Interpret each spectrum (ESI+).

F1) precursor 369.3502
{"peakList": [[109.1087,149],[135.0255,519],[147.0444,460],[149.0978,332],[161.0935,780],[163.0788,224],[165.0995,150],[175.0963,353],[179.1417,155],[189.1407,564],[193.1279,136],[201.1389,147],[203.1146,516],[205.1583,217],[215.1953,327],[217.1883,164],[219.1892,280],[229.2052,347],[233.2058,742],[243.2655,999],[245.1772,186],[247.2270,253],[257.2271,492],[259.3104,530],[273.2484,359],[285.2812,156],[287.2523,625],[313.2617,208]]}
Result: Ion formula C27H45+; adduct and structure open. A better scan would help confirm this. Much of the strong signal is not assigned to this ion. Retention time: 28.5 min.

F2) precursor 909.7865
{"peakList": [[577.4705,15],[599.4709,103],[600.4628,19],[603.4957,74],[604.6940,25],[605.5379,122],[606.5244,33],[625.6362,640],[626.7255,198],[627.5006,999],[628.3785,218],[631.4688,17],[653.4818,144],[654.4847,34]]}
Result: Ion formula C57H106NaO6+; adduct and structure open. A better scan would help confirm this. Retention time: 28.5 min.

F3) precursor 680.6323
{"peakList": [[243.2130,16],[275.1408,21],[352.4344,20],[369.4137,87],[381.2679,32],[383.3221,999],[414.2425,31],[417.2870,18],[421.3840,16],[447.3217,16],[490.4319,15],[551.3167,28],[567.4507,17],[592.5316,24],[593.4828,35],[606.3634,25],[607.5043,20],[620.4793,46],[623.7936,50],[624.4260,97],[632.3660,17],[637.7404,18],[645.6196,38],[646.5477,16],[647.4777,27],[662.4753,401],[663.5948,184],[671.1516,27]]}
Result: Ion formula probably C46H82NO2+. Another ion of the same compound would help confirm this. Retention time: 28.6 min.

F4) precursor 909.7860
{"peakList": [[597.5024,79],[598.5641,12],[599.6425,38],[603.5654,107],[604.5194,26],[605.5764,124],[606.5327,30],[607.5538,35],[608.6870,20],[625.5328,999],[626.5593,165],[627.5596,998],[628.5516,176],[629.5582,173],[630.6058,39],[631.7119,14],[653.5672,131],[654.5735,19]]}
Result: Ion formula C57H106NaO6+; adduct and structure open. A better scan would help confirm this. Retention time: 28.6 min.

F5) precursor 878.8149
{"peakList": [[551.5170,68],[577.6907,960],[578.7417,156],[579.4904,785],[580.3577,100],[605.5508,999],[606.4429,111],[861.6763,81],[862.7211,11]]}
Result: Likely formula C55H104O6 ([M+NH4]+, ion C55H108NO6+). Retention time: 28.5 min.

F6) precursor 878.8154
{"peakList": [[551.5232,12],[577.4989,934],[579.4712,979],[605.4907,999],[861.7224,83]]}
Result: Ion formula probably C55H108NO6+. Much of the strong signal is not assigned to this ion. Retention time: 28.6 min.

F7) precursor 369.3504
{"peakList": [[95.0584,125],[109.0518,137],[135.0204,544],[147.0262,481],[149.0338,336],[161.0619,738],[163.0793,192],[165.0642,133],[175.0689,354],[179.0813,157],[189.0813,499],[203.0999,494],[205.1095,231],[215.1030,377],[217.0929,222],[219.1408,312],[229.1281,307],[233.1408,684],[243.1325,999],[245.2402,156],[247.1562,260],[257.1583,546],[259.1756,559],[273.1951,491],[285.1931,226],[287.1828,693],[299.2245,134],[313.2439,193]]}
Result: Ion formula C27H45+; adduct and structure open. A better scan would help confirm this. Much of the strong signal is not assigned to this ion. Retention time: 28.9 min.

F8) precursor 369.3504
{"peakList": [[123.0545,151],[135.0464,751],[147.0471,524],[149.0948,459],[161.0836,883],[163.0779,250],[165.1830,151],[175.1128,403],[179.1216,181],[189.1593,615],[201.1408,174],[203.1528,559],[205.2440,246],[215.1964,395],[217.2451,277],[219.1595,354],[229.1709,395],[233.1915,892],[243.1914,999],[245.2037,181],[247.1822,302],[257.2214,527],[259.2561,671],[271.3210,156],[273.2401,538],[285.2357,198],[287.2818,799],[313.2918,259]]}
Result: Ion formula C27H45+; adduct and structure open. A better scan would help confirm this. Much of the strong signal is not assigned to this ion. Retention time: 28.7 min.

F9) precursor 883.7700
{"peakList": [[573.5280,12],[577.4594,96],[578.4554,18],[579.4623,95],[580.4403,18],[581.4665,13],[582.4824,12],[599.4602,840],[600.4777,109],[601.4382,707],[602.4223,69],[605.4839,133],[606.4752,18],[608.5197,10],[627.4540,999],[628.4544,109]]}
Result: Ion formula C55H104NaO6+; adduct and structure open. A better scan would help confirm this. Retention time: 28.6 min.

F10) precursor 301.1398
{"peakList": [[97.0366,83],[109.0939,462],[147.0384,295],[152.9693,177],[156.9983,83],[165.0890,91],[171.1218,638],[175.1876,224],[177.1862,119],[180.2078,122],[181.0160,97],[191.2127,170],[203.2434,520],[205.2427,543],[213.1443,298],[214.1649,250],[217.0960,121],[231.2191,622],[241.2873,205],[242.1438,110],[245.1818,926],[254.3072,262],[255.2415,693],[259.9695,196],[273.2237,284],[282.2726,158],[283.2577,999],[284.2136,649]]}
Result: Ion formula probably C16H22NaO4+. A better scan would help confirm this. Much of the strong signal is not assigned to this ion. Retention time: 28.8 min.

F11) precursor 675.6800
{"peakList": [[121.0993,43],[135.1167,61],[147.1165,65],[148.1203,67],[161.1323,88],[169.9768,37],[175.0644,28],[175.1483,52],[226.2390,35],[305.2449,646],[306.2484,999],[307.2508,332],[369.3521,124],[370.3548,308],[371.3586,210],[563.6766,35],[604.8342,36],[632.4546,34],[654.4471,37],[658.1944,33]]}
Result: Low-mass fragments fit 161.1323 C12H17+, 147.1165 C11H15+, 135.1167 C10H15+. Retention time: 29.0 min.

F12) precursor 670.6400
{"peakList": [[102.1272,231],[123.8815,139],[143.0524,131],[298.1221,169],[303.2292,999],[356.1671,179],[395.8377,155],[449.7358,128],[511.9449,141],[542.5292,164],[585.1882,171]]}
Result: Ion formula probably C45H82NO2+. What was isolated is the M+2 isotope of that ion. Retention time: 29.0 min.

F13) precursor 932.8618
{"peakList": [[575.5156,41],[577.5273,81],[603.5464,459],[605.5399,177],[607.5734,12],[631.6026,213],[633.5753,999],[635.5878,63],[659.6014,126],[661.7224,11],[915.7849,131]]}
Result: Ion formula C59H114NO6+; adduct and structure open. Retention time: 29.1 min.

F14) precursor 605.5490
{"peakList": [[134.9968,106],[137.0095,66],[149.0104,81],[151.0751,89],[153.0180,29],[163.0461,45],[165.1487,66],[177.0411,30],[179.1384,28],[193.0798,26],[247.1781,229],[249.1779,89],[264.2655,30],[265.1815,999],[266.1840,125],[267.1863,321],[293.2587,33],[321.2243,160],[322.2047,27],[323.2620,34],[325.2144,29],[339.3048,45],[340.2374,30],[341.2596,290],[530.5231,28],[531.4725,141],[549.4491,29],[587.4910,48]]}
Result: Ion formula C39H73O4+; adduct and structure open. A better scan would help confirm this. Retention time: 28.6 min.

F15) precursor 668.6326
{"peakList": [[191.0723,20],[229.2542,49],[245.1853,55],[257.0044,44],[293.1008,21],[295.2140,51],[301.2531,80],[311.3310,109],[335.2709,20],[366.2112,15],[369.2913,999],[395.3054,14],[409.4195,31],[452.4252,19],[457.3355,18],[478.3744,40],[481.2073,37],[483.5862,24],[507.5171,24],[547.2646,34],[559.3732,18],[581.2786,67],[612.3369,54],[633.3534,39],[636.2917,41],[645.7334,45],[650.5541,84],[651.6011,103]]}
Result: Ion formula C45H82NO2+; adduct and structure open. A better scan would help confirm this. Much of the strong signal is not assigned to this ion. Retention time: 29.0 min.

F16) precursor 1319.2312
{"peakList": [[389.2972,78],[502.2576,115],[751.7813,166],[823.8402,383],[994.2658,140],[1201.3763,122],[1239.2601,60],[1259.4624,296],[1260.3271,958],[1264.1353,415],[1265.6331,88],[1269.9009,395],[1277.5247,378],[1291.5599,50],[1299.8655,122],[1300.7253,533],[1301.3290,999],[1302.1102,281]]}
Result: Ion formula probably C90H160NO4+. Another ion of the same compound would help confirm this. Much of the strong signal is not assigned to this ion. Retention time: 28.9 min.

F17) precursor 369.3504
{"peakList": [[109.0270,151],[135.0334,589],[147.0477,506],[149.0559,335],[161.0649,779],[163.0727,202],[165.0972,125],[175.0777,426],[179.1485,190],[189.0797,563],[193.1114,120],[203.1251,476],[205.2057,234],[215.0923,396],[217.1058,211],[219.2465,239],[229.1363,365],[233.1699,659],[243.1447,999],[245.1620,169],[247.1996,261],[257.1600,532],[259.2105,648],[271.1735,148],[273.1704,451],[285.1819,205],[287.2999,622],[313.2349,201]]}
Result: Ion formula C27H45+; adduct and structure open. A better scan would help confirm this. Much of the strong signal is not assigned to this ion. Retention time: 29.0 min.

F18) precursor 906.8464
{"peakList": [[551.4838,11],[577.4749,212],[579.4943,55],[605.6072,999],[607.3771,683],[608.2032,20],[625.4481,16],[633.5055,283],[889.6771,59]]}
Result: Ion formula probably C57H112NO6+. Much of the strong signal is not assigned to this ion. Retention time: 29.1 min.

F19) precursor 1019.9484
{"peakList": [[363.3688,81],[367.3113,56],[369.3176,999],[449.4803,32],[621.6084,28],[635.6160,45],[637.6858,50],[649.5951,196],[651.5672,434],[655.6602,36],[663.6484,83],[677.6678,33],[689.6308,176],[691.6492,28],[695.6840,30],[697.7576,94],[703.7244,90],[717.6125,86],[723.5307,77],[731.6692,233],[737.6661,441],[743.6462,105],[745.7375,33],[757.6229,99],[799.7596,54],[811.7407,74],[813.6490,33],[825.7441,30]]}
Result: Ion formula probably C72H123O2+. A better scan would help confirm this. Retention time: 28.9 min.

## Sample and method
Source: Homo sapiens
Acquired on: LTQ Velos ETD
Preparation in this study: Plasma extracted with MPLEx (chloroform/methanol 2:1); lipids analysed by UPLC CSH column, ESI positive mode, Velos-ETD Orbitrap with HCD/CID fragmentation.
Sample metadata: material: blood plasma; clinical group: undiagnosed disease network participant (proband or relative); method: LC-MS/MS lipidomics, positive mode
Dataset: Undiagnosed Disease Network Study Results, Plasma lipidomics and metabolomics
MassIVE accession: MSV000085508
